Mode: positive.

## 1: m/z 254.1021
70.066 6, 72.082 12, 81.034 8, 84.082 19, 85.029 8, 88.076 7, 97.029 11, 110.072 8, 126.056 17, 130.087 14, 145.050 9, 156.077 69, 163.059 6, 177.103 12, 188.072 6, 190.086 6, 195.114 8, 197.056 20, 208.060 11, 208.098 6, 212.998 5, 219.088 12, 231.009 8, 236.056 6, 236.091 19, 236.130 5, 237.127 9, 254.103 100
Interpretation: Ion formula probably C12H16NO5+. Retention 2.6 min.

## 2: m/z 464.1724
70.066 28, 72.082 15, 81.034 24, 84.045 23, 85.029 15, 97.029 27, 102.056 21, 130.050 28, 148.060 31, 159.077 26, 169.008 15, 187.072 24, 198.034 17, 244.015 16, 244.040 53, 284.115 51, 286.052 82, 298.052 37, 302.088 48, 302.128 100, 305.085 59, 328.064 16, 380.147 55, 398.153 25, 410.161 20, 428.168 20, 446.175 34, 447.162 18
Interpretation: By mass alone: 159.077 C6H11N2O3+, 130.050 C5H8NO3+, 102.056 C4H8NO2+, 97.029 C5H5O2+, 85.029 C4H5O2+, 84.045 C4H6NO+, 81.034 C5H5O+, 72.082 C4H10N+, 70.066 C4H8N+. Retention 2.6 min.

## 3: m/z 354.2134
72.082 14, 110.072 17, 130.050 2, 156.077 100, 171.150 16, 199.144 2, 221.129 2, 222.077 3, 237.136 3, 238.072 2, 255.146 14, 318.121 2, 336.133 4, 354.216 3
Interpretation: Tentatively CC(C)C(N)C(=O)NC(C(=O)NC(Cc1cnc[nH]1)C(=O)O)C(C)C or a related isomer (C16H27N5O4, [M+H]+). Likely class: Polypeptides. (p = 0.52). Retention 2.6 min.
Possible structures for C16H27N5O4 [M+H]+ (probability): CC(C)C(N)C(=O)NC(C(=O)NC(Cc1cnc[nH]1)C(=O)O)C(C)C, p=0.25; none of these, p=0.75
Peaks: 72.082 = C4H10N+; 110.072 = C5H8N3+; 156.077 = C6H10N3O2+; 171.150 = C9H19N2O+; 255.146 = C11H19N4O3+ loss of C5H9NO; 354.216 = C16H28N5O4+ (precursor)

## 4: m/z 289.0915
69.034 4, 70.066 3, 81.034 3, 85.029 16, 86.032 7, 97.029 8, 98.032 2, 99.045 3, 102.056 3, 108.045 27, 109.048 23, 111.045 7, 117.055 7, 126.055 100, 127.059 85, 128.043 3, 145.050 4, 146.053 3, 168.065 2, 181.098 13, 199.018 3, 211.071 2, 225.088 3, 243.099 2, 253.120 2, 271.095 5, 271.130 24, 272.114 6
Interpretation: Ion formula probably C12H17O8+. This ion alone may not settle the call. Some main peaks are unassigned, so the spectrum may be mixed. Retention 2.6 min.

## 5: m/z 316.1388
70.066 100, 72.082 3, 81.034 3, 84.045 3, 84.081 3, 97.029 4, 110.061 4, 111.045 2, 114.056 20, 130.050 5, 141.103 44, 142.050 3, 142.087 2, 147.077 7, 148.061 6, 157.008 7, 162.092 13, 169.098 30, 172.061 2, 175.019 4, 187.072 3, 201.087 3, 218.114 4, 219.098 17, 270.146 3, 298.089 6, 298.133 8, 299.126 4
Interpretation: Ion formula probably C14H22NO7+. A better scan would help confirm this. (p = 0.79). Retention 2.6 min.
Peaks: 70.066 = C4H8N+; 114.056 = C5H8NO2+; 130.050 = C5H8NO3+; 148.061 = C5H10NO4+; 162.092 = C10H12NO+

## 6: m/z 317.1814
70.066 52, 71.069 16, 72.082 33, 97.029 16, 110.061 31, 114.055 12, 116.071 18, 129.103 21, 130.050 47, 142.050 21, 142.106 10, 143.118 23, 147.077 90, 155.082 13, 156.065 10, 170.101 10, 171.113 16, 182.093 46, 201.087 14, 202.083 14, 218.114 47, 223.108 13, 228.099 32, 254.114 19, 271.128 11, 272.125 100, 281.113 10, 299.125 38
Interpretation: Ion formula probably C13H25N4O5+. (p = 0.53). Retention 2.6 min.
Peaks: 70.066 = C4H8N+; 72.082 = C4H10N+; 97.029 = C5H5O2+; 110.061 = C6H8NO+; 114.055 = C5H8NO2+; 116.071 = C5H10NO2+; 129.103 = C6H13N2O+; 130.050 = C5H8NO3+; 142.050 = C6H8NO3+; 143.118 = C7H15N2O+; 147.077 = C5H11N2O3+; 155.082 = C7H11N2O2+; 156.065 = C7H10NO3+; 171.113 = C8H15N2O2+; 182.093 = C8H12N3O2+; 201.087 = C8H13N2O4+; 202.083 = C7H12N3O4+; 218.114 = C8H16N3O4+ loss of C5H9NO; 223.108 = C11H15N2O3+ loss of C2H10N2O2; 228.099 = C9H14N3O4+ loss of C4H11NO; 254.114 = C11H16N3O4+ loss of C2H9NO; 272.125 = C11H18N3O5+ loss of C2H7N

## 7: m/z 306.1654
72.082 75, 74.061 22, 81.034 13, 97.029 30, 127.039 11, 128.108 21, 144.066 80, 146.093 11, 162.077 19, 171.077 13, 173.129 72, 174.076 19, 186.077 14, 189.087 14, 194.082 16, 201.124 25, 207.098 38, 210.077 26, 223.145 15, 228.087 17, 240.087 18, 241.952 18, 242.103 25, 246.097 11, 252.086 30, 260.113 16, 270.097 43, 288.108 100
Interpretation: Ion formula probably C12H24N3O6+. This ion alone may not settle the call. (p = 0.87). Retention 2.6 min.
Peaks: 72.082 = C4H10N+; 74.061 = C3H8NO+; 81.034 = C5H5O+; 97.029 = C5H5O2+; 127.039 = C6H7O3+; 128.108 = C7H14NO+; 144.066 = C6H10NO3+; 146.093 = C5H12N3O2+; 162.077 = C6H12NO4+; 171.077 = C7H11N2O3+; 173.129 = C8H17N2O2+; 174.076 = C7H12NO4+; 186.077 = C8H12NO4+; 189.087 = C7H13N2O4+; 194.082 = C10H12NO3+; 201.124 = C9H17N2O3+; 207.098 = C7H15N2O5+ loss of C5H9NO; 210.077 = C10H12NO4+ loss of C2H12N2O2; 228.087 = C10H14NO5+ loss of C2H10N2O; 242.103 = C11H16NO5+ loss of CH8N2O; 246.097 = C10H16NO6+ loss of C2H8N2

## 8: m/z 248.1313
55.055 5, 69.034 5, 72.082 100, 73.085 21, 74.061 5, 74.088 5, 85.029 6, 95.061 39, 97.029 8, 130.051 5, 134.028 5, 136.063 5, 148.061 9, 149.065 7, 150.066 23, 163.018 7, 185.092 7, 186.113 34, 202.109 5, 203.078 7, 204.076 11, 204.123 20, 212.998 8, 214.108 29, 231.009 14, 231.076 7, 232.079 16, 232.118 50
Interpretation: By mass alone: 85.029 C4H5O2+, 72.082 C4H10N+. Retention 2.6 min.

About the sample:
Source given for the study: cereal vinegar sediment (food)
Mass spectrometer: Q Exactive HF-X
Sample: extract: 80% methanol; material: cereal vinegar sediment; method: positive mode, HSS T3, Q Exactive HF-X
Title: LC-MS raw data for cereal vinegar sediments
